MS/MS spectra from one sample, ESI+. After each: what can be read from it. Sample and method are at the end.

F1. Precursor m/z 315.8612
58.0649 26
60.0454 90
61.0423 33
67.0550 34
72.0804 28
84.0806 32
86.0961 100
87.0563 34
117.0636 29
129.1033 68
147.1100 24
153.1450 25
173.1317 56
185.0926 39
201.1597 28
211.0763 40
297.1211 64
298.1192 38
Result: Low-mass fragments fit 87.0563 C3H7N2O+, 86.0961 C5H12N+, 84.0806 C5H10N+, 72.0804 C4H10N+, 67.0550 C5H7+, 60.0454 C2H6NO+, 58.0649 C3H8N+. Possible markers: 86.0961 (leucine or isoleucine immonium), 84.0806 (lysine or pipecolate immonium). No formula scored well. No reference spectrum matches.

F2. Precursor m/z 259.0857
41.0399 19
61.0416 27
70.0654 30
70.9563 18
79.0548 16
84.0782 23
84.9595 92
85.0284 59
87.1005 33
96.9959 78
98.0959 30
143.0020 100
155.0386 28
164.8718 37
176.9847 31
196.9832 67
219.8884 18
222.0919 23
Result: Low-mass fragments fit 98.0959 C6H12N+, 85.0284 C4H5O2+, 79.0548 C6H7+, 70.0654 C4H8N+. Possible markers: 70.0654 (proline immonium). No formula scored well. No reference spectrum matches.

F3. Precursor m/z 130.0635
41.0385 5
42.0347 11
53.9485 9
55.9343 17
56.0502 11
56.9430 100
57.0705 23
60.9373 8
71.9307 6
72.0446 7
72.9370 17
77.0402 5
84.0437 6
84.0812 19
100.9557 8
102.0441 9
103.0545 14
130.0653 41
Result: Low-mass fragments fit 103.0545 C8H7+, 57.0705 C4H9+, 56.0502 C3H6N+, 42.0347 C2H4N+. No formula scored well. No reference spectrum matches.

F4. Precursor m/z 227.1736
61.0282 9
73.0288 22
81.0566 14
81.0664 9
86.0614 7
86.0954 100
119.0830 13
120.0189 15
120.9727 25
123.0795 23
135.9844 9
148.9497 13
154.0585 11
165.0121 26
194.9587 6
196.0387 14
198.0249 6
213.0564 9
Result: Low-mass fragments fit 86.0954 C5H12N+, 61.0282 C2H5O2+. Possible markers: 86.0954 (leucine or isoleucine immonium). No formula scored well. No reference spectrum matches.

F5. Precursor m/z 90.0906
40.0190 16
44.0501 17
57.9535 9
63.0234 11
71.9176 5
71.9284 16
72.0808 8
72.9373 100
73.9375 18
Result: Composition C4H12NO+; not identified further. Some main peaks are unassigned, so the spectrum may be mixed.

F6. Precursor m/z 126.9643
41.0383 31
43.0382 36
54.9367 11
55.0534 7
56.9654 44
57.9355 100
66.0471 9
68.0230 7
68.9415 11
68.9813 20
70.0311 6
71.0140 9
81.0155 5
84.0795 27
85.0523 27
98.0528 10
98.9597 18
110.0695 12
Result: No formula scored well. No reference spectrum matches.

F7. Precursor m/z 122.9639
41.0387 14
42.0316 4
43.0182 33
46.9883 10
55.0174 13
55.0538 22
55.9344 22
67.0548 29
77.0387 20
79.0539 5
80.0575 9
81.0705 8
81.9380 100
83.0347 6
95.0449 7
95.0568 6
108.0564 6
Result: Reads as iron adduct ion (FeC3H3N2+). Estimated probability 0.94.

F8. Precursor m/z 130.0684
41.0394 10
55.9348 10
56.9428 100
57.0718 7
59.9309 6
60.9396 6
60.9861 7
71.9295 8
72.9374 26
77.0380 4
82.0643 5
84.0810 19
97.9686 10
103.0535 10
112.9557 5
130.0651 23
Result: Best ion formula, uncertain: C6H12NS+. This spectrum alone may not be enough to confirm it. Some main peaks are unassigned, so the spectrum may be mixed.

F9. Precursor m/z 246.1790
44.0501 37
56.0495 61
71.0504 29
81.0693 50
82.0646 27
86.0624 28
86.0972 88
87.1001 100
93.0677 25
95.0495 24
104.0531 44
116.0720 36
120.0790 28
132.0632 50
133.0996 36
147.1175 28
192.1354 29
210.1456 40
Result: Low-mass fragments fit 82.0646 C5H8N+, 81.0693 C6H9+, 44.0501 C2H6N+. No formula scored well. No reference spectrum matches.

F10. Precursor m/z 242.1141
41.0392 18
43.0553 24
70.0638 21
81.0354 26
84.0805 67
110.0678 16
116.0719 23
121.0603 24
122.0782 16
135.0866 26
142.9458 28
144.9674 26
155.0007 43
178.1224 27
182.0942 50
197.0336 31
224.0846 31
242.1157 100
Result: Low-mass fragments fit 84.0805 C5H10N+, 70.0638 C4H8N+, 43.0553 C3H7+, 41.0392 C3H5+. Possible markers: 84.0805 (lysine or pipecolate immonium), 70.0638 (proline immonium). No formula scored well. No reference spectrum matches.

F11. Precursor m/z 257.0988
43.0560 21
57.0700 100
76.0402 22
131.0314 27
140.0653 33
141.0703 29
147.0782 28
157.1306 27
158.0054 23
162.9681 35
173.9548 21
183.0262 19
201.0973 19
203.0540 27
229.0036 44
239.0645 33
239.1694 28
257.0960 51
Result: Low-mass fragments fit 141.0703 C11H9+, 76.0402 C2H6NO2+, 57.0700 C4H9+. No formula scored well. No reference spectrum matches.

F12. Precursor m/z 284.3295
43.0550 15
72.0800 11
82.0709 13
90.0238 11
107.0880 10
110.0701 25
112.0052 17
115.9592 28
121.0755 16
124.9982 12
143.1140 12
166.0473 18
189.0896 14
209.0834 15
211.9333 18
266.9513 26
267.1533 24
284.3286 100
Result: Low-mass fragments fit 72.0800 C4H10N+, 43.0550 C3H7+. No formula scored well. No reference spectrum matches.

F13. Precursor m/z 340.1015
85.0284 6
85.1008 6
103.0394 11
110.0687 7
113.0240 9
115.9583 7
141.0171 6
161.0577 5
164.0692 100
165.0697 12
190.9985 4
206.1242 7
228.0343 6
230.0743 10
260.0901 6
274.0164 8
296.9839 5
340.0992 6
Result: Ion C15H18NO8+, likely [M+H]+ of C15H17NO8; structure open. Estimated probability 0.80.
Fragment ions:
  m/z 85.0284 C4H5O2+
  m/z 85.1008 C6H13+
  m/z 103.0394 C4H7O3+
  m/z 113.0240 C5H5O3+
  m/z 141.0171 C6H5O4+
  m/z 164.0692 C9H10NO2+
  m/z 260.0901 C14H14NO4+
  m/z 340.0992 C15H18NO8+ (precursor)

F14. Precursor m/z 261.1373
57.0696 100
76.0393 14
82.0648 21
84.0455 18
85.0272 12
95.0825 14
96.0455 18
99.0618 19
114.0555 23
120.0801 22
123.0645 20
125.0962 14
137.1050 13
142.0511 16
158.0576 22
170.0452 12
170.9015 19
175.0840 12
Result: Low-mass fragments fit 120.0801 C8H10N+, 114.0555 C5H8NO2+, 96.0455 C5H6NO+, 84.0455 C4H6NO+, 82.0648 C5H8N+, 76.0393 C2H6NO2+, 57.0696 C4H9+. Possible markers: 120.0801 (phenylalanine immonium), 84.0455 (glutamate or glutamine fragment). No formula scored well. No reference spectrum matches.

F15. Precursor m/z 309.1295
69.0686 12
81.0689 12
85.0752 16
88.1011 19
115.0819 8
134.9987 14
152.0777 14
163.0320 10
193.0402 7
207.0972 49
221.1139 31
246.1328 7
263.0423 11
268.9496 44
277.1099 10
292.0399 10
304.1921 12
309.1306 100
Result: Best ion formula, uncertain: C14H22NaO6+. This spectrum alone may not be enough to confirm it.

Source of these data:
Organism: Homo sapiens
Instrument: 6545 Q-TOF LC/MS
Dataset: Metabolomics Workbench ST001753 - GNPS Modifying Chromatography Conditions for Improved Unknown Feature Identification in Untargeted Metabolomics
